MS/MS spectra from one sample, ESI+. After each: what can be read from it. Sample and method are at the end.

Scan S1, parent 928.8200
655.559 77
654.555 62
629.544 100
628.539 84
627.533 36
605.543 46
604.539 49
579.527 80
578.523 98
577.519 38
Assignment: Composition C59H108NO6+; not identified further. What was isolated is the M+2 isotope of that ion. Retention time: 1679 s.

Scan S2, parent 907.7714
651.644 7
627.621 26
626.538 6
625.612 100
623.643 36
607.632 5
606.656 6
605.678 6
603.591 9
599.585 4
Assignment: Likely formula C57H104O6 ([M+Na]+, ion C57H104NaO6+). Class: Glycerolipids. This scan alone may not settle the call. Confidence 0.91. Retention time: 1697 s.
Peak assignments: m/z 625.612 C40H81O4+

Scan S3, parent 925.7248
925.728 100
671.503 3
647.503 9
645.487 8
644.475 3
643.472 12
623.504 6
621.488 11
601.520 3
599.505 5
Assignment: Ion formula probably C59H98NaO6+. Retention time: 1613 s.
Peak assignments: m/z 925.728 C59H98NaO6+ (precursor); m/z 601.520 C39H69O4+; m/z 599.505 C39H67O4+

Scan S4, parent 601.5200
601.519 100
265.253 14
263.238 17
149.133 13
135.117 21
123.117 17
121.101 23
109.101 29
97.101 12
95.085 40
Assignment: Likely formula C39H70O5 ([M+H-H2O]+, ion C39H69O4+). Confidence 0.85. Retention time: 1641 s.
Peak assignments: m/z 601.519 C39H69O4+ (precursor); m/z 265.253 C18H33O+; m/z 263.238 C18H31O+; m/z 149.133 C11H17+; m/z 135.117 C10H15+; m/z 123.117 C9H15+; m/z 121.101 C9H13+; m/z 109.101 C8H13+; m/z 97.101 C7H13+; m/z 95.085 C7H11+

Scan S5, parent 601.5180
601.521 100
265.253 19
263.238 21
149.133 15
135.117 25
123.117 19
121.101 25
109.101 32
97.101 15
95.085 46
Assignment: Ion formula probably C39H69O4+. Confidence 0.85. Retention time: 1664 s.
Peak assignments: m/z 601.521 C39H69O4+ (precursor); m/z 265.253 C18H33O+; m/z 263.238 C18H31O+; m/z 149.133 C11H17+; m/z 135.117 C10H15+; m/z 123.117 C9H15+; m/z 121.101 C9H13+; m/z 109.101 C8H13+; m/z 97.101 C7H13+; m/z 95.085 C7H11+

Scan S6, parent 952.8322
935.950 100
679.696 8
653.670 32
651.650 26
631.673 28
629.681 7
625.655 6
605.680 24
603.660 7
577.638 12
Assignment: Ion formula probably C61H110NO6+. Retention time: 1688 s.

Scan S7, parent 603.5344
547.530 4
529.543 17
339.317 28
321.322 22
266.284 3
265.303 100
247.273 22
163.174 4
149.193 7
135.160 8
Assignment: Ion formula probably C39H71O4+. This scan alone may not settle the call. Retention time: 1690 s.

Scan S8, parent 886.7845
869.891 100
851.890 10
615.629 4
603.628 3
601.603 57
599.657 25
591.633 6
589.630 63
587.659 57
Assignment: Ion formula probably C56H104NO6+. Retention time: 1649 s.

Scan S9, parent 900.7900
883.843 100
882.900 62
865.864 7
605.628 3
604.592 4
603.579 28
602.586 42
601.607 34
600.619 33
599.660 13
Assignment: Ion formula probably C57H104NO6+. What was isolated is the M+2 isotope of that ion. Retention time: 1640 s.

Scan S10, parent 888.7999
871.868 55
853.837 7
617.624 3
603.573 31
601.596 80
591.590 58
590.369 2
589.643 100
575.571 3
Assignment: Ion formula probably C56H106NO6+. Retention time: 1674 s.

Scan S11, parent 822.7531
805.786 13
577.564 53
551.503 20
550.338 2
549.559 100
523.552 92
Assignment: Ion formula probably C51H100NO6+. Retention time: 1660 s.

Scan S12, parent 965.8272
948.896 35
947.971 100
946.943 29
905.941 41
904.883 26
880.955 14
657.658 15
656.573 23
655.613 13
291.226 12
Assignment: Ion formula probably C61H109N2O6+. Another ion of the same compound would help confirm this. Retention time: 1656 s.

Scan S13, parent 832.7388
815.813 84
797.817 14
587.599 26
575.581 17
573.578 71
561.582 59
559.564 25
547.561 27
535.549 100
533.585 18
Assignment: Composition C52H98NO6+; not identified further. This scan alone may not settle the call. Retention time: 1621 s.

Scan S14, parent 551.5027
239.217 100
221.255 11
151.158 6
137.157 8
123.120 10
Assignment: Composition C35H67O4+; not identified further. This scan alone may not settle the call. Retention time: 1694 s.

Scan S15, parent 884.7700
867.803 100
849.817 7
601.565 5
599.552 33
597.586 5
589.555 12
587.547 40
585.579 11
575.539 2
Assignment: Ion formula probably C56H102NO6+. Some main peaks are unassigned, so the spectrum may be mixed. Retention time: 1626 s.

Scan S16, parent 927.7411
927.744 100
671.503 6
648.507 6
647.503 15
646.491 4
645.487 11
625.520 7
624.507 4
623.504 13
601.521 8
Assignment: Ion formula probably C59H100NaO6+. Retention time: 1632 s.
Peak assignments: m/z 927.744 C59H100NaO6+ (precursor); m/z 671.503 C43H68NaO4+; m/z 601.521 C39H69O4+

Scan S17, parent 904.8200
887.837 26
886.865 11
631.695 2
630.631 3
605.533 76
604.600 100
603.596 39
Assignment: Ion formula probably C57H108NO6+. What was isolated is the M+2 isotope of that ion. Retention time: 1691 s.

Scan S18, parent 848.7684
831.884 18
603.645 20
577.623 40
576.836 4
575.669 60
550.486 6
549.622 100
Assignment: Composition C53H102NO6+; not identified further. Class: Glycerolipids. This scan alone may not settle the call. Confidence 0.97. Retention time: 1660 s.
Peak assignments: m/z 603.645 C42H83O+; m/z 550.486 C34H64NO4+

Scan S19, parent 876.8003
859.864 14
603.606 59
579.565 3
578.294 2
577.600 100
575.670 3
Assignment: Composition C55H106NO6+; not identified further. This scan alone may not settle the call. Retention time: 1695 s.

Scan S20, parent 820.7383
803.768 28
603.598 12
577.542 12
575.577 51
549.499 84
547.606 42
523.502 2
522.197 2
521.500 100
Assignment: Ion formula probably C51H98NO6+. Retention time: 1630 s.

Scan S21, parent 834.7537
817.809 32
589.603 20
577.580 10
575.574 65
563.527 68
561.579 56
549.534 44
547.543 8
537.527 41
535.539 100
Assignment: Ion formula probably C52H100NO6+. Retention time: 1647 s.

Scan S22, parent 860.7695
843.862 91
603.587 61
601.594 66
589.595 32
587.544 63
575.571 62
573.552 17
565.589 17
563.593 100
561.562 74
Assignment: Ion formula probably C54H102NO6+. Retention time: 1658 s.

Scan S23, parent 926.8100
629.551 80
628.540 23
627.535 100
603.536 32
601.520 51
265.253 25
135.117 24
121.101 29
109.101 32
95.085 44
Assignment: Ion formula probably C59H108NO6+. Retention time: 1668 s.
Peak assignments: m/z 629.551 C41H73O4+; m/z 627.535 C41H71O4+; m/z 603.536 C39H71O4+; m/z 601.520 C39H69O4+; m/z 265.253 C18H33O+; m/z 135.117 C10H15+; m/z 121.101 C9H13+; m/z 109.101 C8H13+; m/z 95.085 C7H11+

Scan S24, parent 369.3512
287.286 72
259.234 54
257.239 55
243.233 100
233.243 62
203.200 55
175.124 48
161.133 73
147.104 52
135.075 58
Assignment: Ion formula probably C27H45+. This scan alone may not settle the call. Some main peaks are unassigned, so the spectrum may be mixed. Retention time: 1664 s.

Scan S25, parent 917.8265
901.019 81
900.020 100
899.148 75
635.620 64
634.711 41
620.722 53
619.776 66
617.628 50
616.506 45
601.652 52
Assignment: Ion formula probably C57H109N2O6+. This scan alone may not settle the call. Retention time: 1692 s.

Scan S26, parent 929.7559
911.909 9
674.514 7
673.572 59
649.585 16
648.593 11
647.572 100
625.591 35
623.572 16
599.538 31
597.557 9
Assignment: Likely formula C59H102O6 ([M+Na]+, ion C59H102NaO6+). Class: Glycerolipids. This scan alone may not settle the call. Confidence 0.90. Retention time: 1655 s.
Peak assignments: m/z 673.572 C41H78NaO5+; m/z 647.572 C43H76NaO2+; m/z 623.572 C41H76NaO2+; m/z 597.557 C39H74NaO2+

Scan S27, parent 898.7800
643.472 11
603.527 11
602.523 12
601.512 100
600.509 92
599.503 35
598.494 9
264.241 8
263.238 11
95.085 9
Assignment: Composition C57H104NO6+; not identified further. This scan alone may not settle the call. Retention time: 1613 s.

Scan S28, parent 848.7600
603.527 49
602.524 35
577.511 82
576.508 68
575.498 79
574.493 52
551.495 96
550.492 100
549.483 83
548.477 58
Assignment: Composition C53H100NO6+; not identified further. What was isolated is the M+2 isotope of that ion. Retention time: 1633 s.

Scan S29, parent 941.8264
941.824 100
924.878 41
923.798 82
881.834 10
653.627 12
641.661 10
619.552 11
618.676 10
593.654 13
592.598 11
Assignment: Ion formula probably C59H109N2O6+. Another ion of the same compound would help confirm this. Confidence 0.78. Retention time: 1671 s.
Peak assignments: m/z 941.824 C59H109N2O6+ (precursor); m/z 923.798 C59H105NO6+•; m/z 653.627 C45H81O2+; m/z 641.661 C45H85O+; m/z 619.552 C39H73NO4+•

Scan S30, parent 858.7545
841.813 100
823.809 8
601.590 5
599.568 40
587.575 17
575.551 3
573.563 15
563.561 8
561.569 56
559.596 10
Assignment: Ion formula probably C54H100NO6+. This scan alone may not settle the call. Retention time: 1623 s.

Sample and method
Source: Homo sapiens
Mass spectrometer: LTQ Velos ETD
Study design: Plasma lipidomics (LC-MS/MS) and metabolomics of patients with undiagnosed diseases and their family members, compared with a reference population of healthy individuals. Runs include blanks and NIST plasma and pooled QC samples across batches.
Material: blood plasma
Method: LC-MS/MS lipidomics, positive mode
Data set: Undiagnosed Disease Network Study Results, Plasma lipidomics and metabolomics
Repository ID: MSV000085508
